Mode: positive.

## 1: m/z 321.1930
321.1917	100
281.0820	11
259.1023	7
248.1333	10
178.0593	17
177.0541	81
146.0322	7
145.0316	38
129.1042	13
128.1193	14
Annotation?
C16H25N4O3+; most likely C16H24N4O3 as [M+H]+. No structure assigned. A better scan would help confirm this. Retention 117 s.
Peak formulas, by exact mass: 321.1917 C16H25N4O3+ precursor; 177.0541 C10H9O3+; 128.1193 C6H14N3+
Chance of each structure for C16H24N4O3 [M+H]+: COc1cc(C=CC(=O)NCCCCCNC(=N)N)ccc1O (in silico) (16%); CNCCCCN=C(N)NC(=O)C=Cc1ccc(O)c(OC)c1 (4%); something else (80%)

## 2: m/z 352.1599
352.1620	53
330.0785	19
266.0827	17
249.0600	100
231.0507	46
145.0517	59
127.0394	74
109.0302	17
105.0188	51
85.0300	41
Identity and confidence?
Ion formula probably C14H26NO9+. Retention 125 s.

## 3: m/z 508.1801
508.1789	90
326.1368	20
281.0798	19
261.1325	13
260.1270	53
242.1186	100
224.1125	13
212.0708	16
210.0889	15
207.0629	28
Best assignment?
No confident formula. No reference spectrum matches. Retention 132 s.

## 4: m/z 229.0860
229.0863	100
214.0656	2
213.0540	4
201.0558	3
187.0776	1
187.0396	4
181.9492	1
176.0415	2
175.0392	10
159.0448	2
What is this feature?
C14H13O3+; most likely C14H12O3 as [M+H]+. No structure assigned. A better scan would help confirm this. Retention 121 s.
Peak formulas, by exact mass: 229.0863 C14H13O3+ precursor; 201.0558 C12H9O3+ (C2H4 lost); 187.0396 C11H7O3+ (C3H6 lost); 175.0392 C10H7O3+ (C4H6 lost); 159.0448 C10H7O2+ (C4H6O lost)
Chance of each structure for C14H12O3 [M+H]+: Seselin, CC1(C)C=Cc2c(ccc3ccc(=O)oc23)O1 (8%); angenomalin, C=C(C)C1Cc2c(ccc3ccc(=O)oc23)O1 (7%); something else (85%)

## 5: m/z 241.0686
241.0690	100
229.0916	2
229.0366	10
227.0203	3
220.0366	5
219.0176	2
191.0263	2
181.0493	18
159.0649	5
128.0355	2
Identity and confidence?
[M+Na]+ of C9H14O6; best candidate, uncertain: triacetin, CC(=O)OCC(COC(C)=O)OC(C)=O. Retention 149 s.
Peak formulas, by exact mass: 241.0690 C9H14NaO6+ precursor; 181.0493 C9H9O4+ (H5NaO2 lost); 159.0649 C7H11O4+ (C2H3NaO2 lost)
Chance of each structure for C9H14O6 [M+Na]+: triacetin, CC(=O)OCC(COC(C)=O)OC(C)=O (58%); something else (42%)

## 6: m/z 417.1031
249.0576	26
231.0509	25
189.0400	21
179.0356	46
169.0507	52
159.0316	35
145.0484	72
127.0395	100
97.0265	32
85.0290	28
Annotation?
The ion is C17H21O12+. A better scan would help confirm this. Retention 145 s.

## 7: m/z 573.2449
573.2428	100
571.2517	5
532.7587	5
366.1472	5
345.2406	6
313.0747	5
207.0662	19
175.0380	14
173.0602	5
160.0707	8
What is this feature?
Ion formula probably C29H37N2O10+. A better scan would help confirm this. Retention 149 s.

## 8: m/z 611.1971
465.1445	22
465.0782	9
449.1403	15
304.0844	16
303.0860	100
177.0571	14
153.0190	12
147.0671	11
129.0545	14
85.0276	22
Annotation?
[M+H]+ of C28H34O15; a weak lead is Hesperidin, COc1ccc(C2CC(=O)c3c(O)cc(OC4OC(COC5OC(C)C(O)C(O)C5O)C(O)C(O)C4O)cc3O2)cc1O or something close to it. A better scan would help confirm this. Retention 137 s.
Peak formulas, by exact mass: 303.0860 C16H15O6+; 153.0190 C7H5O4+; 129.0545 C6H9O3+; 85.0276 C4H5O2+

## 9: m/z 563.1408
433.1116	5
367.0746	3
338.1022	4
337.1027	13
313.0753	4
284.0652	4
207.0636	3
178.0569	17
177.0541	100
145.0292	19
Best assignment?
C26H27O14+; most likely C26H26O14 as [M+H]+. No structure assigned. A better scan would help confirm this. Retention 147 s.
Peak formulas, by exact mass: 177.0541 C10H9O3+; 145.0292 C9H5O2+
Chance of each structure for C26H26O14 [M+H]+: COc1cc(C=CC(=O)C(O)(C(=O)O)C(O)(C(=O)O)C(=O)C=Cc2cc(OC)c(O)c(OC)c2)cc(OC)c1O (8%); COc1cc(C=CC(=O)OC(C(=O)O)C(OC(=O)C=Cc2cc(OC)c(O)c(OC)c2)C(=O)O)cc(OC)c1O (in silico) (7%); something else (85%)

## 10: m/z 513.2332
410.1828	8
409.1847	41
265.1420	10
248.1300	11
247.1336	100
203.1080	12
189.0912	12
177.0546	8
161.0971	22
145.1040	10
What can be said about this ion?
Ion formula probably C25H37O11+. Retention 146 s.
Peak formulas, by exact mass: 247.1336 C15H19O3+; 203.1080 C13H15O2+; 189.0912 C12H13O2+; 177.0546 C10H9O3+; 161.0971 C11H13O+

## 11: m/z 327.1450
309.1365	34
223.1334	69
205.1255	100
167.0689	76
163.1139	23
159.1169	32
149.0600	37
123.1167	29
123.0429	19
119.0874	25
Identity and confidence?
Fragments with one fitting formula: 159.1169 C12H15+, 123.1167 C9H15+. No confident formula. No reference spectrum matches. Retention 115 s.

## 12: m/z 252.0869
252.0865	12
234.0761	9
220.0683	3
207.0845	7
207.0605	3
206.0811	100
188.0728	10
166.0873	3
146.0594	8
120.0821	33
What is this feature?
C12H14NO5+; most likely C12H13NO5 as [M+H]+. No structure assigned. A better scan would help confirm this. Retention 123 s.
Peak formulas, by exact mass: 252.0865 C12H14NO5+ precursor; 234.0761 C12H12NO4+ (H2O lost); 206.0811 C11H12NO3+ (CH2O2 lost); 146.0594 C9H8NO+
Chance of each structure for C12H13NO5 [M+H]+: n-carboxyacetyl-d-phenylalanine, O=C(O)CC(=O)NC(Cc1ccccc1)C(=O)O (30%); 2-[(2-methoxy-2-oxoacetyl)amino]-3-phenylpropanoic acid, COC(=O)C(=O)NC(Cc1ccccc1)C(=O)O (in silico) (3%); something else (67%)

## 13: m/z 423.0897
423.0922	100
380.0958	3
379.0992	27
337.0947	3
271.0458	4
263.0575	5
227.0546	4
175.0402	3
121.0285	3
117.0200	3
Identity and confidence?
Ion formula probably C17H20NaO11+. Retention 151 s.

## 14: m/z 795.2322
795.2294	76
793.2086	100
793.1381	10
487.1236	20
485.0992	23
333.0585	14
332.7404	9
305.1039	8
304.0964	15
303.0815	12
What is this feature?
Ion formula probably C34H44NaO20+. Retention 137 s.

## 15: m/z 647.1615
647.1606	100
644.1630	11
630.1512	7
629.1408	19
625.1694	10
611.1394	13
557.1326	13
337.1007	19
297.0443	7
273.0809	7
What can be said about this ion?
Ion formula probably C28H32NaO16+. A better scan would help confirm this. Retention 121 s.

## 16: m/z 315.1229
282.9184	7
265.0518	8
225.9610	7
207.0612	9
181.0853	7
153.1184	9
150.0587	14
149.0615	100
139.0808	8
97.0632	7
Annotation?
The ion is C18H19O5+. A better scan would help confirm this. Some main peaks are unassigned, so the spectrum may be mixed. Retention 129 s.

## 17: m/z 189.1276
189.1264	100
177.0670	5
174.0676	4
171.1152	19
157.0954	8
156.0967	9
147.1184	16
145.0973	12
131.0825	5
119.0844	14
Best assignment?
The ion is C13H17O+. A better scan would help confirm this. Retention 134 s.

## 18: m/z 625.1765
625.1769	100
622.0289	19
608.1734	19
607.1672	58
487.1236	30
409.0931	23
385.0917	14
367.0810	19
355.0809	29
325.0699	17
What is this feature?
The ion is C28H33O16+. Retention 124 s.

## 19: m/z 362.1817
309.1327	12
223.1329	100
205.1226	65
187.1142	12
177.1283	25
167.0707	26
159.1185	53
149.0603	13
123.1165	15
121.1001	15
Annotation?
C16H28NO8+; most likely C16H24O8 as [M+NH4]+. No structure assigned. Retention 115 s.
Peak formulas, by exact mass: 309.1327 C16H21O6+ (2 H2O + NH3 lost); 223.1329 C13H19O3+; 205.1226 C13H17O2+; 177.1283 C12H17O+; 167.0707 C9H11O3+; 149.0603 C9H9O2+; 123.1165 C9H15+

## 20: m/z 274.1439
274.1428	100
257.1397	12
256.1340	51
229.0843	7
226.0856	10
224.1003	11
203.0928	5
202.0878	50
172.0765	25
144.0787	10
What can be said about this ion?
The ion is C16H20NO3+. A better scan would help confirm this. Retention 119 s.

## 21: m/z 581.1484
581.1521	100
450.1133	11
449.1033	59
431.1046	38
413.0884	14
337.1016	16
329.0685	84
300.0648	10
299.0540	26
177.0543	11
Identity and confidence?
Ion formula probably C26H29O15+. Retention 132 s.

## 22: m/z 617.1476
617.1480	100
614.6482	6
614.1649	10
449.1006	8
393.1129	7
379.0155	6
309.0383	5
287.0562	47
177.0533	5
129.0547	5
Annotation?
[M+Na]+ of C27H30O15; a weak lead is Veronicastroside, CC1OC(OC2C(Oc3cc(O)c4c(=O)cc(-c5ccc(O)c(O)c5)oc4c3)OC(CO)C(O)C2O)C(O)C(O)C1O or something close to it. Class: Flavonoids. Retention 148 s.
Peak formulas, by exact mass: 617.1480 C27H30NaO15+ precursor; 393.1129 C26H17O4+; 379.0155 C12H11O14+; 309.0383 C15H10NaO6+; 287.0562 C15H11O6+; 177.0533 C8H10NaO3+; 129.0547 C6H9O3+
Chance of each structure for C27H30O15 [M+Na]+: Veronicastroside, CC1OC(OC2C(Oc3cc(O)c4c(=O)cc(-c5ccc(O)c(O)c5)oc4c3)OC(CO)C(O)C2O)C(O)C(O)C1O (25%); CC1OC(OCC2OC(Oc3c(-c4ccc(O)c(O)c4)oc4cccc(O)c4c3=O)C(O)C(O)C2O)C(O)C(O)C1O (5%); Luteolin 7-rutinoside, CC1OC(OCC2OC(Oc3cc(O)c4c(=O)cc(-c5ccc(O)c(O)c5)oc4c3)C(O)C(O)C2O)C(O)C(O)C1O (5%); something else (65%)

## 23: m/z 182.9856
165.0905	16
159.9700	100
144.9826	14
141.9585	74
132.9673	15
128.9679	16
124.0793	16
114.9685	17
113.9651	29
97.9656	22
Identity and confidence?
Reads as inorganic or metal-containing ion. Retention 126 s.

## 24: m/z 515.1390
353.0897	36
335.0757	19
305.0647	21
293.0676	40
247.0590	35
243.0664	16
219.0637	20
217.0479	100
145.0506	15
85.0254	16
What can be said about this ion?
Ion formula probably C22H27O14+. A better scan would help confirm this. Retention 116 s.

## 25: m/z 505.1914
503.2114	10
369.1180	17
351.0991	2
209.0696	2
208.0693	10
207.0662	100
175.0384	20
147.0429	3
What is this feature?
C22H33O13+; most likely C22H32O13 as [M+H]+. No structure assigned. A better scan would help confirm this. Retention 127 s.
Peak formulas, by exact mass: 369.1180 C17H21O9+; 207.0662 C11H11O4+; 175.0384 C10H7O3+
Chance of each structure for C22H32O13 [M+H]+: COc1cc(C=CC(=O)OCC2OC(OCC(C)(O)C(O)CO)C(O)C(O)C2O)cc(OC)c1O (15%); COc1cc(C=CC(=O)OCC2OC(OCC(O)C(C)(O)CO)C(O)C(O)C2O)cc(OC)c1O (9%); something else (76%)

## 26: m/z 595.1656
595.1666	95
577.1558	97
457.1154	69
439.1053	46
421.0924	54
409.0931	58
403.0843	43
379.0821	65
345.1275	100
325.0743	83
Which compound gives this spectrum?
The ion is C27H31O15+. A better scan would help confirm this. Retention 117 s.

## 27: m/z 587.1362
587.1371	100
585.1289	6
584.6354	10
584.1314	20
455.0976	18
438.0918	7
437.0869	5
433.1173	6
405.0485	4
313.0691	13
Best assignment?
C26H28NaO14+; most likely C26H28O14 as [M+Na]+. No structure assigned. Retention 141 s.

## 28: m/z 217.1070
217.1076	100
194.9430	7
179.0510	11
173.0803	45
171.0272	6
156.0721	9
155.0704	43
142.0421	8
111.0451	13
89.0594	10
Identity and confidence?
Ion formula probably C10H17O5+. Retention 135 s.
Peak formulas, by exact mass: 217.1076 C10H17O5+ precursor; 173.0803 C8H13O4+ (C2H4O lost); 155.0704 C8H11O3+ (C2H6O2 lost); 111.0451 C6H7O2+; 89.0594 C4H9O2+

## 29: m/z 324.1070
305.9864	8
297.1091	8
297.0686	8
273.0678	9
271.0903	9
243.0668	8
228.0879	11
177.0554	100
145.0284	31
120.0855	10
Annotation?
Ion formula probably C15H18NO7+. A better scan would help confirm this. Retention 119 s.
Peak formulas, by exact mass: 228.0879 C10H14NO5+ (C5H4O2 lost); 177.0554 C10H9O3+; 145.0284 C9H5O2+

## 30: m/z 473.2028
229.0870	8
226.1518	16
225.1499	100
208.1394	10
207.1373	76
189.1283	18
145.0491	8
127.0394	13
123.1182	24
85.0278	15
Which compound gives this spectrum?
The ion is C22H33O11+. A better scan would help confirm this. Retention 134 s.
Peak formulas, by exact mass: 229.0870 C14H13O3+; 225.1499 C13H21O3+; 189.1283 C13H17O+; 145.0491 C6H9O4+; 127.0394 C6H7O3+; 85.0278 C4H5O2+

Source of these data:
Sample origin: Citrus sinensis
Instrument: maXis 4G
Preparation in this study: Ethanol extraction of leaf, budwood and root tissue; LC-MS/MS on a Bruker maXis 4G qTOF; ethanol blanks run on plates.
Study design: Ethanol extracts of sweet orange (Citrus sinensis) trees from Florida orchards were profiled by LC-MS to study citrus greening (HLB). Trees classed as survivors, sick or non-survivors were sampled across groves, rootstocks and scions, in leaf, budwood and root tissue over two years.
Material: Leaf
Strain: Valencia scion
Genotype: rootstock Swingle
Disease rating: 2.5
Extract: ethanol
Setting: orchard grove
Title: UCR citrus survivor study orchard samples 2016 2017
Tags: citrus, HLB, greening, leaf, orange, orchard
